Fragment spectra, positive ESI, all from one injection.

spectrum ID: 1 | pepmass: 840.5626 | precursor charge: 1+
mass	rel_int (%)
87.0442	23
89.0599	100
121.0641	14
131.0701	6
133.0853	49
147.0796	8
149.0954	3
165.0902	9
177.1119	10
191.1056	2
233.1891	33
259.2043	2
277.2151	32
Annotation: Ion C42H82NO15+, likely [M+NH4]+ of C42H78O15; structure open. (p = 0.73). RT = 19.7 min.
Candidates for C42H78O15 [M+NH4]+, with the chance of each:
Triton X-100.14, CC(C)(C)CC(C)(C)c1ccc(OCCOCCOCCOCCOCCOCCOCCOCCOCCOCCOCCOCCOCCOCCO)cc1 (0.30)
CCCCCCCCc1ccc(OCCOCCOCCOCCOCCOCCOCCOCCOCCOCCOCCOCCOCCOCCO)cc1 (0.15)
other (0.55)
Annotated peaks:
87.0442 = C4H7O2+
89.0599 = C4H9O2+
121.0641 = C8H9O+
131.0701 = C6H11O3+
133.0853 = C6H13O3+
147.0796 = C10H11O+
165.0902 = C10H13O2+
177.1119 = C8H17O4+
233.1891 = C16H25O+
277.2151 = C18H29O2+

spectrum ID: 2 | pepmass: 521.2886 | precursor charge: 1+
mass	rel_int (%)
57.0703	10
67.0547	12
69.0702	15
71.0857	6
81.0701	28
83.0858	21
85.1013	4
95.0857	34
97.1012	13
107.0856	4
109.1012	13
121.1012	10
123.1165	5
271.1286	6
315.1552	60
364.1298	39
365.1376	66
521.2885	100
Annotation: Best ion formula, uncertain: C24H50KO7S+. Another ion of the same compound would help confirm this. (p = 0.78). RT = 19.7 min.
Annotated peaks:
57.0703 = C4H9+
67.0547 = C5H7+
69.0702 = C5H9+
71.0857 = C5H11+
81.0701 = C6H9+
83.0858 = C6H11+
85.1013 = C6H13+
95.0857 = C7H11+
97.1012 = C7H13+
107.0856 = C8H11+
109.1012 = C8H13+
121.1012 = C9H13+
315.1552 = C14H28KO5+
365.1376 = C14H30KO6S+
521.2885 = C24H50KO7S+ precursor

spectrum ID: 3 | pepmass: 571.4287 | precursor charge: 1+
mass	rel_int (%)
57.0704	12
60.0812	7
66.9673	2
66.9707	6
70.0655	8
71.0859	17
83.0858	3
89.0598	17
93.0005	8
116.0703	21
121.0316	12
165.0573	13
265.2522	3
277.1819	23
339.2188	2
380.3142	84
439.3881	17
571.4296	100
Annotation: Best ion formula, uncertain: C34H60NaO5+. Another ion of the same compound would help confirm this. RT = 19.9 min

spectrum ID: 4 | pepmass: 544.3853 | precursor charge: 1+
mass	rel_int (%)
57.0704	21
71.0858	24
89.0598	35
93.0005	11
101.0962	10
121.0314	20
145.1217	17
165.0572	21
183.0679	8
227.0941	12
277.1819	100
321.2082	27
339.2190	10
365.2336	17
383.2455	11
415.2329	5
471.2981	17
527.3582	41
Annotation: Ion C26H58NO8S+, likely [M+NH4]+ of C26H54O8S; structure open. RT = 19.6 min

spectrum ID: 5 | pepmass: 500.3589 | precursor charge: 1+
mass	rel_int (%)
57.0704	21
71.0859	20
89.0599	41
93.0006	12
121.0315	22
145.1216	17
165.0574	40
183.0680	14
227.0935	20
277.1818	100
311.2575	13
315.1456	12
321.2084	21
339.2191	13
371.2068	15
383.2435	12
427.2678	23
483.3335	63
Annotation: Ion C24H54NO7S+, likely [M+NH4]+ of C24H50O7S; structure open. (p = 0.86). RT = 19.6 min.
Annotated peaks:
57.0704 = C4H9+
71.0859 = C5H11+
93.0006 = C2H5O2S+
121.0315 = C4H9O2S+
145.1216 = C8H17O2+
165.0574 = C6H13O3S+
183.0680 = C6H15O4S+
315.1456 = C12H27O7S+
339.2191 = C16H35O5S+
483.3335 = C24H51O7S+ loss of NH3

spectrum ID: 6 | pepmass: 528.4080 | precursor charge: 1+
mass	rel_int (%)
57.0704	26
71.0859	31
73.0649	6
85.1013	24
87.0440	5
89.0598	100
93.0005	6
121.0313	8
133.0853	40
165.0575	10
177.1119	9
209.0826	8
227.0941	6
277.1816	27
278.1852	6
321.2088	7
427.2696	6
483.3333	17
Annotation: Tentatively CCCCCCCCCCOCCOCCOCCOCCOCCOCCOCCOCCO or a related isomer (C26H54O9, [M+NH4]+). Class: Organooxygen compounds. (p = 0.67). RT = 19.9 min.
Candidates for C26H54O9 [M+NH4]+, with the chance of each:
CCCCCCCCCCOCCOCCOCCOCCOCCOCCOCCOCCO (0.67)
other (0.33)
Annotated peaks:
57.0704 = C4H9+
71.0859 = C5H11+
73.0649 = C4H9O+
85.1013 = C6H13+
87.0440 = C4H7O2+
89.0598 = C4H9O2+
133.0853 = C6H13O3+
177.1119 = C8H17O4+

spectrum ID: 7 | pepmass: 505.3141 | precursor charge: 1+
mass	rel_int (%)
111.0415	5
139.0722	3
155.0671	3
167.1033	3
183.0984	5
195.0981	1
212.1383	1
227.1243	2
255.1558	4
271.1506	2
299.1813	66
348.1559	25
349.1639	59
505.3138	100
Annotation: Best ion formula, uncertain: C24H50NaO7S+. (p = 0.57). RT = 19.6 min.
Annotated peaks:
111.0415 = C4H8NaO2+
139.0722 = C6H12NaO2+
155.0671 = C6H12NaO3+
167.1033 = C8H16NaO2+
183.0984 = C8H16NaO3+
255.1558 = C12H24NaO4+
299.1813 = C14H28NaO5+
349.1639 = C14H30NaO6S+
505.3138 = C24H50NaO7S+ precursor

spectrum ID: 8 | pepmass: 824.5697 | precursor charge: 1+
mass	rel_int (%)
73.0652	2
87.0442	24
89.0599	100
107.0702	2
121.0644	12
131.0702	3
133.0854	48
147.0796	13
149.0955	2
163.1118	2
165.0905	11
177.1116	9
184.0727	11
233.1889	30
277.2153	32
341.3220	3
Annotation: Ion C42H82NO14+, likely [M+NH4]+ of C42H78O14; structure open. (p = 0.89). RT = 19.7 min.
Annotated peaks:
87.0442 = C4H7O2+
89.0599 = C4H9O2+
121.0644 = C8H9O+
133.0854 = C6H13O3+
147.0796 = C10H11O+
165.0905 = C10H13O2+
177.1116 = C8H17O4+
184.0727 = C9H12O4+•
233.1889 = C16H25O+
277.2153 = C18H29O2+

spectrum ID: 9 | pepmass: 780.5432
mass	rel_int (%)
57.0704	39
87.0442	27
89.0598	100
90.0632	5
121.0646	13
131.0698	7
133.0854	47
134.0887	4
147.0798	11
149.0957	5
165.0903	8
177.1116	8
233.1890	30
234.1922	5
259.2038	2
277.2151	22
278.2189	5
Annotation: Ion C40H78NO13+, likely [M+NH4]+ of C40H74O13; structure open. (p = 0.89). RT = 19.8 min.
Candidates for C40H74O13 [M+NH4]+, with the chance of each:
CCOCCOCCOCCOCCOCCOCCOCCOCCOCCOCCOCCOCCOc1ccc(C(C)(C)CC(C)(C)C)cc1 (in silico) (0.16)
other (0.84)
Annotated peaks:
57.0704 = C4H9+
87.0442 = C4H7O2+
89.0598 = C4H9O2+
121.0646 = C8H9O+
131.0698 = C6H11O3+
133.0854 = C6H13O3+
147.0798 = C10H11O+
149.0957 = C10H13O+
165.0903 = C10H13O2+
177.1116 = C8H17O4+
233.1890 = C16H25O+
277.2151 = C18H29O2+

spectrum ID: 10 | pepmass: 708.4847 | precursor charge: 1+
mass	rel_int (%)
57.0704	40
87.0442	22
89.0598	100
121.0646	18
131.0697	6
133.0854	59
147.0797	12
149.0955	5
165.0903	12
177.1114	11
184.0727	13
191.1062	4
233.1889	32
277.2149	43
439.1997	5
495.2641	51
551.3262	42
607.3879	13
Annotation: [M+NH4]+ of C36H66O12; best candidate, uncertain: Octoxynol-11, CC(C)(C)CC(C)(C)c1ccc(OCCOCCOCCOCCOCCOCCOCCOCCOCCOCCOCCO)cc1. (p = 0.54). RT = 19.9 min.
Candidates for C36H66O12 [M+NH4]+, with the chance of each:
Octoxynol-11, CC(C)(C)CC(C)(C)c1ccc(OCCOCCOCCOCCOCCOCCOCCOCCOCCOCCOCCO)cc1 (0.54)
CCCCCCCCc1ccc(OCCOCCOCCOCCOCCOCCOCCOCCOCCOCCOCCO)cc1 (0.08)
other (0.38)
Annotated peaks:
57.0704 = C4H9+
87.0442 = C4H7O2+
89.0598 = C4H9O2+
121.0646 = C8H9O+
131.0697 = C6H11O3+
133.0854 = C6H13O3+
147.0797 = C10H11O+
149.0955 = C10H13O+
165.0903 = C10H13O2+
177.1114 = C8H17O4+
184.0727 = C9H12O4+•
233.1889 = C16H25O+
277.2149 = C18H29O2+

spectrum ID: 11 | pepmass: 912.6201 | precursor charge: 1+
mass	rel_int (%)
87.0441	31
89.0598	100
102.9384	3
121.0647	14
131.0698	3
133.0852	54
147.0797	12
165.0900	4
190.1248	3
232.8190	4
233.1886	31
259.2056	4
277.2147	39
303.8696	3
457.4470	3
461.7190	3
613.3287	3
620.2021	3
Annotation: Ion C46H90NO16+, likely [M+NH4]+ of C46H86O16; structure open. (p = 0.83). RT = 19.6 min.
Candidates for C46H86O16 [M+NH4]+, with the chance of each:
CCCCCCCCCCc1ccc(OCCOCCOCCOCCOCCOCCOCCOCCOCCOCCOCCOCCOCCOCCOCCO)cc1 (in silico) (0.07)
CCOCCOCCOCCOCCOCCOCCOCCOCCOCCOCCOCCOCCOCCOCCOCCOc1ccc(C(C)(C)CC(C)(C)C)cc1 (in silico) (0.06)
CCCCCCCCc1ccc(OCCOCCOCCOCCOCCOCCOCCOCCOCCOCCOCCOCCOCCOCCOCCOCC)cc1 (in silico) (0.04)
other (0.83)
Annotated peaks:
87.0441 = C4H7O2+
89.0598 = C4H9O2+
121.0647 = C8H9O+
133.0852 = C6H13O3+
147.0797 = C10H11O+
259.2056 = C18H27O+

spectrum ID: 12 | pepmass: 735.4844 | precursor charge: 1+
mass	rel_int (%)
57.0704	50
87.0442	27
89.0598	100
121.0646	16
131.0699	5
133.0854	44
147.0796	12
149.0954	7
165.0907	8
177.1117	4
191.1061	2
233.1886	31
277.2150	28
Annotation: [M+H]+ of C38H70O13; best candidate, uncertain: CC(C)(C)CC(C)(C)c1ccc(OCCOCCOCCOCCOCCOCCOCCOCCOCCOCCOCCOCCO)cc1. (p = 0.53). RT = 19.8 min.
Candidates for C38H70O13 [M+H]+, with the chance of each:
CC(C)(C)CC(C)(C)c1ccc(OCCOCCOCCOCCOCCOCCOCCOCCOCCOCCOCCOCCO)cc1 (0.53)
CCCCCCCCc1ccc(OCCOCCOCCOCCOCCOCCOCCOCCOCCOCCOCCOCCO)cc1 (0.06)
other (0.41)
Annotated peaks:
57.0704 = C4H9+
87.0442 = C4H7O2+
89.0598 = C4H9O2+
121.0646 = C8H9O+
131.0699 = C6H11O3+
133.0854 = C6H13O3+
147.0796 = C10H11O+
149.0954 = C10H13O+
165.0907 = C10H13O2+
277.2150 = C18H29O2+

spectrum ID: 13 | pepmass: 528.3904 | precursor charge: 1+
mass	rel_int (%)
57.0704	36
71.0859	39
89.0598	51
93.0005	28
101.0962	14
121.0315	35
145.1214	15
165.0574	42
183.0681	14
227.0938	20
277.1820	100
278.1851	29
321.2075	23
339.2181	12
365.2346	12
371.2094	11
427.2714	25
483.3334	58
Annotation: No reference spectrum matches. No formula scored well. Losses from the precursor: C2H7N to 483.3334. Fragments with one fitting formula: 101.0962 C6H13O+, 89.0598 C4H9O2+, 71.0859 C5H11+, 57.0704 C4H9+. RT = 19.6 min

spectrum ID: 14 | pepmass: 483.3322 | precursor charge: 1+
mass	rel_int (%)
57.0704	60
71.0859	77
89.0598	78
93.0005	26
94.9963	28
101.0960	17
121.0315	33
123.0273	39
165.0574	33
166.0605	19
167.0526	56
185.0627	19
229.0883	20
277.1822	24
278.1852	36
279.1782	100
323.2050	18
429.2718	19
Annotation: Best ion formula, uncertain: C24H51O7S+. Another ion of the same compound would help confirm this. (p = 0.88). RT = 19.7 min.
Annotated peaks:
57.0704 = C4H9+
71.0859 = C5H11+
93.0005 = C2H5O2S+
101.0960 = C6H13O+
121.0315 = C4H9O2S+
165.0574 = C6H13O3S+
167.0526 = C9H11OS+
185.0627 = C9H13O2S+
229.0883 = C11H17O3S+
277.1822 = C14H29O3S+
323.2050 = C15H31O7+

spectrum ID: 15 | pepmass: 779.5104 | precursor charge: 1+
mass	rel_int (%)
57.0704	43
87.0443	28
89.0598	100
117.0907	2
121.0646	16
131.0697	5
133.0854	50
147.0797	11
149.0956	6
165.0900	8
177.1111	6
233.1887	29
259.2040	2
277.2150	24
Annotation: [M+H]+ of C40H74O14; best candidate, uncertain: Triton X-100.13, CC(C)(C)CC(C)(C)c1ccc(OCCOCCOCCOCCOCCOCCOCCOCCOCCOCCOCCOCCOCCO)cc1. (p = 0.54). RT = 19.8 min.
Candidates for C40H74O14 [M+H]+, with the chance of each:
Triton X-100.13, CC(C)(C)CC(C)(C)c1ccc(OCCOCCOCCOCCOCCOCCOCCOCCOCCOCCOCCOCCOCCO)cc1 (0.54)
CCCCCCCCc1ccc(OCCOCCOCCOCCOCCOCCOCCOCCOCCOCCOCCOCCOCCO)cc1 (0.05)
other (0.41)
Annotated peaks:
57.0704 = C4H9+
87.0443 = C4H7O2+
89.0598 = C4H9O2+
121.0646 = C8H9O+
131.0697 = C6H11O3+
133.0854 = C6H13O3+
147.0797 = C10H11O+
149.0956 = C10H13O+
165.0900 = C10H13O2+
177.1111 = C8H17O4+
277.2150 = C18H29O2+

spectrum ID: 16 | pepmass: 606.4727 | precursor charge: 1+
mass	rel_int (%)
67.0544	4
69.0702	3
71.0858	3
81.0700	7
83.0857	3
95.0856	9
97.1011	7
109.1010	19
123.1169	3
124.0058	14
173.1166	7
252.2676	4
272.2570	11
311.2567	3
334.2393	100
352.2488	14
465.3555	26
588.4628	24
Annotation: Ion C33H68NO6S+, likely [M+H]+ of C33H67NO6S; structure open. (p = 0.82). RT = 19.7 min.
Candidates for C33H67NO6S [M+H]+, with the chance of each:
CC(C)CCCCCCCCCCCC(O)C(=O)NC(CS(=O)(=O)O)C(O)CCCCCCCCCCCC(C)C (in silico) (0.07)
CCCCCCCCCCCCCCC(O)C(=O)NC(CS(=O)(=O)O)C(O)CCCCCCCCCCCCCC (0.04)
other (0.89)
Annotated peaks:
81.0700 = C6H9+
95.0856 = C7H11+
97.1011 = C7H13+
109.1010 = C8H13+
124.0058 = C2H6NO3S+
173.1166 = C9H17O3+
272.2570 = C16H34NO2+
334.2393 = C17H36NO3S+
588.4628 = C33H66NO5S+ loss of H2O

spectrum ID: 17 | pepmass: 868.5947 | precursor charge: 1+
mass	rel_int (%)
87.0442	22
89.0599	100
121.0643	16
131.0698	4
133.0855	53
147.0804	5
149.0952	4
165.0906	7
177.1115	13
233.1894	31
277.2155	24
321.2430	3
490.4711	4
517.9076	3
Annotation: Best ion formula, uncertain: C44H86NO15+. (p = 0.73). RT = 19.7 min.
Annotated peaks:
87.0442 = C4H7O2+
89.0599 = C4H9O2+
121.0643 = C8H9O+
133.0855 = C6H13O3+
147.0804 = C10H11O+
165.0906 = C10H13O2+
177.1115 = C8H17O4+
233.1894 = C16H25O+
277.2155 = C18H29O2+

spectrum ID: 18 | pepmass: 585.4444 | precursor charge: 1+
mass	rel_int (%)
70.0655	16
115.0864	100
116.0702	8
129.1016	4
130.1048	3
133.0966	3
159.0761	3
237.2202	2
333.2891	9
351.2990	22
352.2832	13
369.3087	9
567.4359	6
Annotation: Ion C32H61N2O7+, likely [M+H]+ of C32H60N2O7; structure open. (p = 0.76). RT = 19.8 min.
Annotated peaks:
70.0655 = C4H8N+
115.0864 = C5H11N2O+
116.0702 = C5H10NO2+
333.2891 = C21H37N2O+
351.2990 = C21H39N2O2+
352.2832 = C21H38NO3+
567.4359 = C32H59N2O6+ loss of H2O

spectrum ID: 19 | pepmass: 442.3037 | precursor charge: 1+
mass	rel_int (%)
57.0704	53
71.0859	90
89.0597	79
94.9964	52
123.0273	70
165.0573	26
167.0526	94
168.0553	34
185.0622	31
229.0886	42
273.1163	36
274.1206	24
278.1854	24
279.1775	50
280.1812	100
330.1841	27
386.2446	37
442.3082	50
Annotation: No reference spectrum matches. No formula scored well. Fragments with one fitting formula: 89.0597 C4H9O2+, 71.0859 C5H11+, 57.0704 C4H9+. RT = 19.9 min

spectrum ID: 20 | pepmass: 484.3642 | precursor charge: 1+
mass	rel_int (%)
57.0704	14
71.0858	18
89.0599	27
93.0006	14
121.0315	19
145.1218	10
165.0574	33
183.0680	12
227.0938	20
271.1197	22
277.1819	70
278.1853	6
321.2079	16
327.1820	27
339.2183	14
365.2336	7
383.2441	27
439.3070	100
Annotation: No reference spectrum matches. No formula scored well. Fragments with one fitting formula: 89.0599 C4H9O2+, 71.0858 C5H11+, 57.0704 C4H9+. RT = 19.9 min

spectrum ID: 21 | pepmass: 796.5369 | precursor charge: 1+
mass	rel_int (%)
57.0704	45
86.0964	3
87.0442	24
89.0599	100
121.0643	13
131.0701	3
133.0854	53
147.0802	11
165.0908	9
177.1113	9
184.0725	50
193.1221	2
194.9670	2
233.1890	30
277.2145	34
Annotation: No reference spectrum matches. No formula scored well. Fragments with one fitting formula: 89.0599 C4H9O2+, 87.0442 C4H7O2+, 57.0704 C4H9+. RT = 19.7 min

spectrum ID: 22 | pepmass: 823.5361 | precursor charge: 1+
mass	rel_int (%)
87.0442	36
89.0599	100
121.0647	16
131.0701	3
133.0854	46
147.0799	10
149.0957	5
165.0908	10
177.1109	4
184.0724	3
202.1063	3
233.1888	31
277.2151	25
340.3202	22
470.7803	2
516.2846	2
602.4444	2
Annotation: Best ion formula, uncertain: C42H79O15+. (p = 0.84). RT = 19.7 min.
Annotated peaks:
87.0442 = C4H7O2+
89.0599 = C4H9O2+
121.0647 = C8H9O+
133.0854 = C6H13O3+
147.0799 = C10H11O+
149.0957 = C10H13O+
165.0908 = C10H13O2+
233.1888 = C16H25O+
277.2151 = C18H29O2+

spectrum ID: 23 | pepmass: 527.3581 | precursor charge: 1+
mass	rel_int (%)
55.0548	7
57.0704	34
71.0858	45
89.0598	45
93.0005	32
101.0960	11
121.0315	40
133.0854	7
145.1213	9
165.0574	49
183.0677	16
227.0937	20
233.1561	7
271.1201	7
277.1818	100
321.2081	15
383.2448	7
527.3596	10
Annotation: Best ion formula, uncertain: C26H55O8S+. Another ion of the same compound would help confirm this. (p = 0.89). RT = 19.6 min.
Annotated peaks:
55.0548 = C4H7+
57.0704 = C4H9+
71.0858 = C5H11+
89.0598 = C4H9O2+
93.0005 = C2H5O2S+
101.0960 = C6H13O+
121.0315 = C4H9O2S+
133.0854 = C6H13O3+
145.1213 = C8H17O2+
165.0574 = C6H13O3S+
183.0677 = C6H15O4S+
227.0937 = C8H19O5S+
233.1561 = C12H25O2S+
271.1201 = C10H23O6S+
277.1818 = C14H29O3S+
321.2081 = C16H33O4S+
383.2448 = C18H39O6S+
527.3596 = C26H55O8S+ precursor

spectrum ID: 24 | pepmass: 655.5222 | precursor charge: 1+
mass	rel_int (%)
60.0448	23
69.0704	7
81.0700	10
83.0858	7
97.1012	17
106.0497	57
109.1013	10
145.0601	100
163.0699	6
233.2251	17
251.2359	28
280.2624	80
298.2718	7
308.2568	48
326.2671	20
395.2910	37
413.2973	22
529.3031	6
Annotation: Ion C37H71N2O7+, likely [M+H]+ of C37H70N2O7; structure open. (p = 0.98). RT = 19.7 min.
Candidates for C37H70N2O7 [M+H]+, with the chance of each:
CC(C)CCCCCCCCCCCC(=O)OC(CCCCCCCCCCCC(C)C)CC(=O)NCC(=O)NC(CO)C(=O)O (0.30)
NAGlySer 15:0/17:0, CCCCCCCCCCCCCCC(=O)OC(CCCCCCCC)CCCCCCCC(=O)NCC(=O)NC(CO)C(=O)O (0.03)
other (0.67)
Annotated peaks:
60.0448 = C2H6NO+
69.0704 = C5H9+
81.0700 = C6H9+
83.0858 = C6H11+
97.1012 = C7H13+
106.0497 = C3H8NO3+
109.1013 = C8H13+
145.0601 = C5H9N2O3+
251.2359 = C17H31O+
280.2624 = C18H34NO+
308.2568 = C19H34NO2+
395.2910 = C22H39N2O4+

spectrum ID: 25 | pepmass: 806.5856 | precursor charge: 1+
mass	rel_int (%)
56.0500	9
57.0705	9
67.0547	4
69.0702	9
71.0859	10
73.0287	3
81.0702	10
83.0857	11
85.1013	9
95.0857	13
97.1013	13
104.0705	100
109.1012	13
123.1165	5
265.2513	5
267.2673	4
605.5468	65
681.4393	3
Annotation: A weak lead: PS 37:0, C43H84NO10P, [M+H]+. (p = 0.54). RT = 19.7 min.
Annotated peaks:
56.0500 = C3H6N+
57.0705 = C4H9+
67.0547 = C5H7+
69.0702 = C5H9+
71.0859 = C5H11+
81.0702 = C6H9+
83.0857 = C6H11+
85.1013 = C6H13+
95.0857 = C7H11+
97.1013 = C7H13+
104.0705 = C4H10NO2+
109.1012 = C8H13+
265.2513 = C18H33O+

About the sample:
Organism or sample type: Roseibacterium elongatum
Mass spectrometer: Q Exactive Plus
Study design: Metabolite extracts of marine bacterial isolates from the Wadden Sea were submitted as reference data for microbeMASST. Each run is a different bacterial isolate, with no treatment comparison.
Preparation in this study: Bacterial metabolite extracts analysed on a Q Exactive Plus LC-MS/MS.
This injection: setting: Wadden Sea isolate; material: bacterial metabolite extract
Title: microbeMASST submission MPI Bremen
